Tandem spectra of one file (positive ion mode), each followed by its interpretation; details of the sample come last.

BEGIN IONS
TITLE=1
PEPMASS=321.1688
177.056 999 C10H9O3+
153.128 207 C10H17O+
145.033 121
181.082 102
279.154 77
261.144 56
177.011 44
195.022 43
278.993 36
137.100 34
177.164 31
177.204 27
177.882 25
END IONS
Best ion formula, uncertain: C18H25O5+. A better scan would help confirm this. Observed at 315 s.

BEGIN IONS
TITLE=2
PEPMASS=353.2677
261.219 999 C18H29O+ (loss of C3H8O3)
353.269 550 C21H37O4+ precursor
335.252 195
107.084 170 C8H11+
307.164 157
93.070 155 C7H9+
243.210 137 C18H27+
133.099 120
149.128 115
147.112 110
135.116 100 C10H15+
121.109 83
201.166 78
163.154 73
165.152 65
177.155 60
215.190 59
230.148 58
159.112 56
95.082 48
237.103 43
125.105 42
145.102 42 C11H13+
310.216 37
295.219 35
234.149 33
219.177 32
160.868 29
175.147 28
347.406 25
END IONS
Tentatively the lipid MG 18:3 (C21H36O4, [M+H]+). Observed at 338 s.

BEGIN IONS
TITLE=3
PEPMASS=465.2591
311.257 999 C19H35O3+
155.011 460 C3H8O5P+
447.246 318 C22H40O7P+ (loss of H2O)
229.045 209 C6H14O7P+
111.082 142
237.221 140 C16H29O+
219.213 123
107.085 101 C8H11+
139.114 91
237.247 80
450.894 70
384.274 68
END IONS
Tentatively the lipid LPG 16:1 (C22H43O9P, [M+H-H2O]+). Observed at 341 s.

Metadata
Organism: Rosmarinus officinalis
Acquired on: Maxis II qTOF
Setting: plant zone 2
Material: leaf
Method: Maxis II qTOF
Project: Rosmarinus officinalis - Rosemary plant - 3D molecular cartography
